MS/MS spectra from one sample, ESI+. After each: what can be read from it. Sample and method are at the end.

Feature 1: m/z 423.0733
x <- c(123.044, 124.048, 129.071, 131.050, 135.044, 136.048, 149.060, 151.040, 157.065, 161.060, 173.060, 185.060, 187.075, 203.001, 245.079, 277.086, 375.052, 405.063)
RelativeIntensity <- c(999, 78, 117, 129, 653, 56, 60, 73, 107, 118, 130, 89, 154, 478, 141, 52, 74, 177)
ion <- c("C7H7O2+", NA, "C10H9+", "C9H7O+", "C8H7O2+", NA, "C9H9O2+", "C8H7O3+", "C11H9O+", "C10H9O2+", "C11H9O2+", "C12H9O2+", "C12H11O2+", "C7H7O5S+", "C14H13O4+", "C18H13O3+", "C18H15O7S+ (CH4O2 lost)", "C19H17O8S+ (H2O lost)")
Annotation: Tentative composition C19H19O9S+. Another ion of the same compound would help confirm this. Estimated probability 0.67. Retention 10.5 min.

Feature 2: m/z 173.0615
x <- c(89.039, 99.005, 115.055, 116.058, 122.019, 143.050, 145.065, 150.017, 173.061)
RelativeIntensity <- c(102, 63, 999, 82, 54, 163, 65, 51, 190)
ion <- c("C7H5+ (C4H4O2 lost)", NA, "C9H7+ (C2H2O2 lost)", NA, NA, "C10H7O+ (CH2O lost)", "C10H9O+ (CO lost)", NA, "C11H9O2+ (precursor)")
Annotation: Tentative composition C11H9O2+. Possibly formed in the source. Estimated probability 0.90. Retention 10.4 min.

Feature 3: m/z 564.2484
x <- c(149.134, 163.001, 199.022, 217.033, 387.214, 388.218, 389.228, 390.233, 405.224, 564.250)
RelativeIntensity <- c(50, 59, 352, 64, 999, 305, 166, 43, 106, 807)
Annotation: Small ions: 149.134 C11H17+. Candidate ion formulas, none certain: C25H42NO11S+, score 0.30. Retention 10.2 min.

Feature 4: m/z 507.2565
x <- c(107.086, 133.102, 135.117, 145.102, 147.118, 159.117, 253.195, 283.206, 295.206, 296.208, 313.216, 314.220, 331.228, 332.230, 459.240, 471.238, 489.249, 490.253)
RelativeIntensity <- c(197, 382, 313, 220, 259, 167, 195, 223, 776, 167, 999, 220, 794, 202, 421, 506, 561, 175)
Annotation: Losses from the precursor: 2 H2O to 471.238. Small ions: 147.118 C11H15+, 133.102 C10H13+, 107.086 C8H11+. Candidate ion formulas, none certain: C22H39N2O11+, score 0.20. Retention 9.7 min.

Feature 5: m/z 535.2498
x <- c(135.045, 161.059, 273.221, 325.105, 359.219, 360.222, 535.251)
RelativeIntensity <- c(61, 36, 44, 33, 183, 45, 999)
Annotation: Losses from the precursor: C6H8O6 to 359.219. Candidate ion formulas, none certain: C27H39N2O7S+, score 0.09. Retention 10.6 min.

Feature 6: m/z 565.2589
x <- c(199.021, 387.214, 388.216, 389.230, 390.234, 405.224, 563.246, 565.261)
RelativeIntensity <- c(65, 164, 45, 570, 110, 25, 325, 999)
ion <- c("C6H8NaO6+", NA, NA, "C21H34NaO5+", NA, NA, NA, "C27H42NaO11+ (precursor)")
Annotation: Ion C27H42NaO11+, likely [M+Na]+ of C27H42O11; structure open. Estimated probability 0.73. Retention 10.1 min.
Chance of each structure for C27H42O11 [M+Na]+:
- Cortolone-3-glucuronide, CC12CC(OC3OC(C(=O)O)C(O)C(O)C3O)CCC1CCC1C2C(=O)CC2(C)C1CCC2(O)C(O)CO, p=0.46
- CC12CCC(O)CC1CCC1C2C(O)CC2(C)C1CCC2(O)C(=O)COC1OC(C(=O)O)C(O)C(O)C1O, p=0.06
- CC12CCC(OC3OC(C(=O)O)C(O)C(O)C3O)CC1CCC1C2C(O)CC2(C)C1CCC2(O)C(=O)CO, p=0.04
- something else, p=0.44

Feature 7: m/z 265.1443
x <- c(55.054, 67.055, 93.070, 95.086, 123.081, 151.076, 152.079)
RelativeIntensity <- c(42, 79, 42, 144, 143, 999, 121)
ion <- c("C4H7+", "C5H7+", "C7H9+", "C7H11+", "C8H11O+", "C9H11O2+", NA)
Annotation: Tentatively Gamma-CEHC, Cc1c(O)cc2c(c1C)OC(C)(CCC(=O)O)CC2 (C15H20O4, [M+H]+). Estimated probability 0.57. Retention 9.3 min.
Chance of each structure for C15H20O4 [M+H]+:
- Gamma-CEHC, Cc1c(O)cc2c(c1C)OC(C)(CCC(=O)O)CC2, p=0.57
- Cc1cc2c(c(C)c1O)CC(CC(=O)O)C(C)(C)O2, p=0.05
- Cc1cc2c(c(C)c1O)CCC(C)(CCC(=O)O)O2, p=0.04
- Cc1cc(O)c(C)c2c1OC(C)(CCC(=O)O)CC2, p=0.03
- something else, p=0.31

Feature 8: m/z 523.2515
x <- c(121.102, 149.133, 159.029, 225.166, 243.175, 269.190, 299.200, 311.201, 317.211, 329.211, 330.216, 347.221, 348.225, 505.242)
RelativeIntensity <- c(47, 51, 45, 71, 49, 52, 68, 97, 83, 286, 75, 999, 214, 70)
ion <- c("C9H13+", "C11H17+", "C6H7O5+", "C17H21+", "C17H23O+", "C19H25O+", "C20H27O2+", "C21H27O2+", "C20H29O3+", "C21H29O3+", NA, "C21H31O4+", NA, "C27H37O9+ (H2O lost)")
Annotation: Ion C27H39O10+, likely [M+H]+ of C27H38O10; structure open. Likely class: Steroids and steroid derivatives. Estimated probability 0.89. Retention 10.2 min.

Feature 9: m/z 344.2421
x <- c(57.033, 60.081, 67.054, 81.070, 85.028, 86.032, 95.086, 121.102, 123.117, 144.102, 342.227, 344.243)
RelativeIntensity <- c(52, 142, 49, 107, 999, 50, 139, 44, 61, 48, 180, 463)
ion <- c("C3H5O+", "C3H10N+", "C5H7+", "C6H9+", "C4H5O2+", NA, "C7H11+", "C9H13+", "C9H15+", "C7H14NO2+", NA, "C18H34NO5+ (precursor)")
Annotation: Tentatively the lipid CAR 11:1;O (C18H33NO5, [M+H]+). Estimated probability 0.75. Retention 9.2 min.

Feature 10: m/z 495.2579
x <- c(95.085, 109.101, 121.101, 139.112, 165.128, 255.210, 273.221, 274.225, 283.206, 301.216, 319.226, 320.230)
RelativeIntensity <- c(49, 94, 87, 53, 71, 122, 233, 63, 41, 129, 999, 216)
ion <- c("C7H11+", "C8H13+", "C9H13+", "C9H15O+", "C11H17O+", "C19H27+", "C19H29O+", NA, "C20H27O+", "C20H29O2+", "C20H31O3+", NA)
Annotation: Tentative composition C26H39O9+. Estimated probability 0.62. Retention 11.2 min.
Chance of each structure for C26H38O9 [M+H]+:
- CC12CCC3C(CCC4C(C)(C(=O)OC5OC(C(=O)O)C(O)C(O)C5O)CCCC34C)(CC1=O)C2 (in silico), p=0.11
- something else, p=0.89

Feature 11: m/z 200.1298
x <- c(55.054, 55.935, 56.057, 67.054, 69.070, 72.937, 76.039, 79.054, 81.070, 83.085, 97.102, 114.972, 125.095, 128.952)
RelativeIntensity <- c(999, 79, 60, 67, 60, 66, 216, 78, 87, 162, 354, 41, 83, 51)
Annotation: Candidate ion formulas, none certain: C10H18NO3+, score 0.52. If right, neutral C10H17NO3, [M+H]+. Assuming C10H18NO3+: fragment formulas: 125.095 C8H13O+, 97.102 C7H13+, 83.085 C6H11+, 81.070 C6H9+, 79.054 C6H7+, 76.039 C2H6NO2+, 69.070 C5H9+, 67.054 C5H7+, 55.054 C4H7+. Retention 9.1 min.

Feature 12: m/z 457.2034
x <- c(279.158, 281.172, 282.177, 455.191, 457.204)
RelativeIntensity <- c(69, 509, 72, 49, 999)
ion <- c(NA, "C14H26NaO4+", NA, NA, "C20H34NaO10+ (precursor)")
Annotation: Ion C20H34NaO10+, likely [M+Na]+ of C20H34O10; structure open. Another ion of the same compound would help confirm this. Estimated probability 0.85. Retention 10.3 min.

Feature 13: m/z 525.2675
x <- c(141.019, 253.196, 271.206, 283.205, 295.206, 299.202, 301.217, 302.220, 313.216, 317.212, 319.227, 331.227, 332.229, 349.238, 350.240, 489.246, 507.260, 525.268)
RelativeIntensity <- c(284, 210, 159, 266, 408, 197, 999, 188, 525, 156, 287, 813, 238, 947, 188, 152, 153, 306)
ion <- c("C6H5O4+", "C19H25+", "C19H27O+", "C20H27O+", "C21H27O+", "C20H27O2+", "C20H29O2+", NA, "C21H29O2+", "C20H29O3+", "C20H31O3+", "C21H31O3+", NA, "C21H33O4+", NA, "C27H37O8+ (2 H2O lost)", "C27H39O9+ (H2O lost)", "C27H41O10+ (precursor)")
Annotation: Ion C27H41O10+, likely [M+H]+ of C27H40O10; structure open. Likely class: Steroids and steroid derivatives. Estimated probability 0.76. Retention 10.3 min.
Chance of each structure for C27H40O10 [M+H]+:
- CC12CC(=O)C3C(CCC4CC(O)CCC43C)C1CCC2C(=O)COC1OC(C(=O)O)C(O)C(O)C1O, p=0.08
- CC12CC(=O)C3C(CCC4CC(OC5OC(C(=O)O)C(O)C(O)C5O)CCC43C)C1CCC2C(=O)CO, p=0.07
- CC12CCC(=O)CC1CCC1C2CCC2(C)C1CCC2(O)C(=O)COC1OC(C(=O)O)C(O)C(O)C1O (in silico), p=0.03
- something else, p=0.82

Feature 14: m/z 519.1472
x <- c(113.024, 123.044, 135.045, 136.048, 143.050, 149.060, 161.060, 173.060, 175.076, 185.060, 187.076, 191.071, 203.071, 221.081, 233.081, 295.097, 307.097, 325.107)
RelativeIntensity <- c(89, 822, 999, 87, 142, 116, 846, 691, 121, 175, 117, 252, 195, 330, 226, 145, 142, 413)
ion <- c("C5H5O3+", "C7H7O2+", "C8H7O2+", NA, "C10H7O+", "C9H9O2+", "C10H9O2+", "C11H9O2+", "C11H11O2+", "C12H9O2+", "C12H11O2+", "C11H11O3+", "C12H11O3+", "C12H13O4+", "C13H13O4+", "C18H15O4+", "C19H15O4+", "C19H17O5+")
Annotation: [M+H]+ of C25H26O12; a weak lead is O=C(O)C1OC(Oc2ccc(C3OCC4C(c5ccc6c(c5)OCO6)OCC34)cc2O)C(O)C(O)C1O or something close to it. Likely class: Lignan glycosides. Estimated probability 0.50. Retention 10.4 min.
Chance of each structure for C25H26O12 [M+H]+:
- O=C(O)C1OC(Oc2ccc(C3OCC4C(c5ccc6c(c5)OCO6)OCC34)cc2O)C(O)C(O)C1O, p=0.36
- O=C(O)C1OC(Oc2cc(C3OCC4C(c5ccc6c(c5)OCO6)OCC34)ccc2O)C(O)C(O)C1O, p=0.08
- something else, p=0.56

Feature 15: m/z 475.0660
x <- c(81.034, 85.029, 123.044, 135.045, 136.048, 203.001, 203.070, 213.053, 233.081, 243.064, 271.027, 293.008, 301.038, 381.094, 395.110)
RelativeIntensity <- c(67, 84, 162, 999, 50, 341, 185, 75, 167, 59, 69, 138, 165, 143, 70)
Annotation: Candidate ion formulas, none certain: C20H20NaO10S+, score 0.21; C12H21N4O12P2+, score 0.17. Retention 11.1 min.

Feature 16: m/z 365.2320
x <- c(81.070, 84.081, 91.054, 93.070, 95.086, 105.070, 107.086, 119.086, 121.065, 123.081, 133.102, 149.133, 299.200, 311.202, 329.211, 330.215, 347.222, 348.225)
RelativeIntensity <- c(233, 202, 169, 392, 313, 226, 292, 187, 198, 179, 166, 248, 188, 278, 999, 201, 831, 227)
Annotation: Losses from the precursor: H2O to 347.222, 2 H2O to 329.211, 3 H2O to 311.202. Small ions: 84.081 C5H10N+. Commonly read as 84.081 (lysine or pipecolate immonium), though other structures fit. Candidate ion formulas, none certain: C16H33N2O7+, score 0.13. Retention 10.2 min.

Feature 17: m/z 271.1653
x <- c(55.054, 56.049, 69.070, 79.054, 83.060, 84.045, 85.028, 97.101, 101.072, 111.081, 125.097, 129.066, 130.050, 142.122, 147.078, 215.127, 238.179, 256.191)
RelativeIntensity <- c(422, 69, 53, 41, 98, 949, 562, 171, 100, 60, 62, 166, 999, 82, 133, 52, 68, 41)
ion <- c("C4H7+", "C3H6N+", "C5H9+", "C6H7+", "C4H7N2+", "C4H6NO+", "C4H5O2+", "C7H13+", "C4H9N2O+", "C7H11O+", "C8H13O+", "C5H9N2O2+", "C5H8NO3+", "C8H16NO+", "C5H11N2O3+", "C11H19O4+ (C2H4N2 lost)", NA, NA)
Annotation: Ion C13H23N2O4+, likely [M+H]+ of C13H22N2O4; structure open. Likely class: Carboxylic acids and derivatives. Estimated probability 0.90. Retention 9.2 min.

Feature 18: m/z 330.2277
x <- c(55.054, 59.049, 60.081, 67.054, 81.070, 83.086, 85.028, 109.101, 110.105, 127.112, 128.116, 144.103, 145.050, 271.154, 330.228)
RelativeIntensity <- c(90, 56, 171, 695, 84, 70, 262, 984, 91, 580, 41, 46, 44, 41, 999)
ion <- c("C4H7+", "C3H7O+", "C3H10N+", "C5H7+", "C6H9+", "C6H11+", "C4H5O2+", "C8H13+", NA, "C8H15O+", NA, "C7H14NO2+", "C6H9O4+", "C14H23O5+ (C3H9N lost)", "C17H32NO5+ (precursor)")
Annotation: Ion C17H32NO5+, likely [M+H]+ of C17H31NO5; structure open. Estimated probability 0.90. Retention 10.9 min.

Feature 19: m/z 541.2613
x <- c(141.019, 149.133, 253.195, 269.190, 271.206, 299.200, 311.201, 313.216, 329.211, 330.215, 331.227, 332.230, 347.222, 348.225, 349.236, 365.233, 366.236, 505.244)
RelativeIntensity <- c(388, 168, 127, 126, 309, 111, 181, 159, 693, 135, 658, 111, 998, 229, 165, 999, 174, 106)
ion <- c("C6H5O4+", "C11H17+", "C19H25+", "C19H25O+", "C19H27O+", "C20H27O2+", "C21H27O2+", "C21H29O2+", "C21H29O3+", NA, "C21H31O3+", NA, "C21H31O4+", NA, "C21H33O4+", "C21H33O5+", NA, "C27H37O9+ (2 H2O lost)")
Annotation: Tentative composition C27H41O11+. Another ion of the same compound would help confirm this. Estimated probability 0.74. Retention 10.2 min.

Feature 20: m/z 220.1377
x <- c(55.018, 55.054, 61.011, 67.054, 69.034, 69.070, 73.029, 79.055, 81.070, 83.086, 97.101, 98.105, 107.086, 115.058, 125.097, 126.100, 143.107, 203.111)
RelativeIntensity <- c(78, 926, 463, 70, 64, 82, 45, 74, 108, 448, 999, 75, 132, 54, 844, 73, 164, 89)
ion <- c("C3H3O+", "C4H7+", "C2H5S+", "C5H7+", "C4H5O+", "C5H9+", "C3H5O2+", "C6H7+", "C6H9+", "C6H11+", "C7H13+", NA, "C8H11+", "C6H11S+", "C8H13O+ (C2H9NOS lost)", NA, "C8H15O2+ (C2H7NS lost)", "C10H19O2S+ (NH3 lost)")
Annotation: Composition C10H22NO2S+; not identified further. This scan alone may not settle the call. Estimated probability 0.92. Retention 10.1 min.

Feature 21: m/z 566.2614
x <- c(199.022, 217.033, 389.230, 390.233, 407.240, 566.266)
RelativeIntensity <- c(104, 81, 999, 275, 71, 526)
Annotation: Tentative composition C27H42NaO11+. The selected precursor is its M+1 isotope peak. Estimated probability 0.69. Retention 9.7 min.

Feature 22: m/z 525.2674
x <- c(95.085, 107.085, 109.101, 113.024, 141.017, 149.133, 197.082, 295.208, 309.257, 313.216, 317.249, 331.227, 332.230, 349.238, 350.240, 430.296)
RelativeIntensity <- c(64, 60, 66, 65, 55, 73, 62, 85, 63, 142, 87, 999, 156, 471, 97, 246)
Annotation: Losses from the precursor: C6H8O6 to 349.238. Small ions: 149.133 C11H17+, 113.024 C5H5O3+. Retention 10.9 min.

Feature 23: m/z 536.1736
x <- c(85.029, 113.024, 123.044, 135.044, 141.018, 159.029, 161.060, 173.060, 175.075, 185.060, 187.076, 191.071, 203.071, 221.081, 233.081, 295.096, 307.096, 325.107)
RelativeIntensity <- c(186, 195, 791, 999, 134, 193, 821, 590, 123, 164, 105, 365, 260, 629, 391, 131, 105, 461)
ion <- c("C4H5O2+", "C5H5O3+", "C7H7O2+", "C8H7O2+", "C6H5O4+", "C6H7O5+", "C10H9O2+", "C11H9O2+", "C11H11O2+", "C12H9O2+", "C12H11O2+", "C11H11O3+", "C12H11O3+", "C12H13O4+", "C13H13O4+", "C18H15O4+", "C19H15O4+", "C19H17O5+")
Annotation: [M+NH4]+ of C25H26O12; a weak lead is O=C(O)C1OC(Oc2ccc(C3OCC4C(c5ccc6c(c5)OCO6)OCC34)cc2O)C(O)C(O)C1O or something close to it. Likely class: Lignan glycosides. Estimated probability 0.52. Retention 10.3 min.
Chance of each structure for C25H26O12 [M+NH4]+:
- O=C(O)C1OC(Oc2ccc(C3OCC4C(c5ccc6c(c5)OCO6)OCC34)cc2O)C(O)C(O)C1O, p=0.39
- O=C(O)C1OC(Oc2cc(C3OCC4C(c5ccc6c(c5)OCO6)OCC34)ccc2O)C(O)C(O)C1O, p=0.24
- something else, p=0.37

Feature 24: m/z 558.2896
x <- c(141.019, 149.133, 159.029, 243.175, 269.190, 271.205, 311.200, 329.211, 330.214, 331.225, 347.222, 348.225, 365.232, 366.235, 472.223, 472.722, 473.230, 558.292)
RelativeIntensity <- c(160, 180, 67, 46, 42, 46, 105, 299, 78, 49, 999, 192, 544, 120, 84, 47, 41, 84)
ion <- c("C6H5O4+", "C11H17+", "C6H7O5+", "C17H23O+", "C19H25O+", "C19H27O+", NA, "C21H29O3+", NA, "C21H31O3+", "C21H31O4+", NA, "C21H33O5+", NA, "C22H34NO10+ (C5H10O lost)", NA, NA, "C27H44NO11+ (precursor)")
Annotation: Ion C27H44NO11+, likely [M+NH4]+ of C27H40O11; structure open. Likely class: Steroids and steroid derivatives. Estimated probability 0.81. Retention 10.2 min.
Chance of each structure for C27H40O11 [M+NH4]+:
- CC12CCC(OC3OC(C(=O)O)C(O)C(O)C3O)CC1CCC1C2C(=O)CC2(C)C1CCC2(O)C(=O)CO, p=0.43
- CC12CCC(O)CC1CCC1C2C(=O)CC2(C)C1CCC2(O)C(=O)COC1OC(C(=O)O)C(O)C(O)C1O, p=0.17
- Tetrahydroaldosterone-3-glucuronide, CC12CCC(OC3OC(C(=O)O)C(O)C(O)C3O)CC1CCC1C2C2CC3(C(O)O2)C(C(=O)CO)CCC13, p=0.08
- something else, p=0.32

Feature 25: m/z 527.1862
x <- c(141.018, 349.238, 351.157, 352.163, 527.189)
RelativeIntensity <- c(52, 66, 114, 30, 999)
ion <- c("C6H5O4+", NA, "C20H24NaO4+", NA, "C26H32NaO10+ (precursor)")
Annotation: Ion C26H32NaO10+, likely [M+Na]+ of C26H32O10; structure open. Another ion of the same compound would help confirm this. Estimated probability 0.86. Retention 10.0 min.

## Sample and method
Species: Homo sapiens
Mass spectrometer: impact II
Study design: Comparison of full-scan, data-dependent and data-independent acquisition modes in untargeted LC-MS metabolomics. A standard mixture of 134 endogenous metabolites and a human urine sample were analysed at high and low amounts. These runs are reversed-phase positive mode DDA.
Preparation in this study: Standard mixture and urine analysed by reversed-phase LC, positive electrospray ionization, Bruker impact II QTOF, data-dependent acquisition; high and low sample amounts, triplicate injections.
Material: urine
Method: reversed-phase, positive mode
Dose: High concentration
Title: MetaboLights MTBLS1572 - GNPS Comparison of Full-Scan, Data-Dependent, and Data-Independent Acquisition Modes in Liquid Chromatography-Mass Spectrometry Based Untargeted Metabolomics.
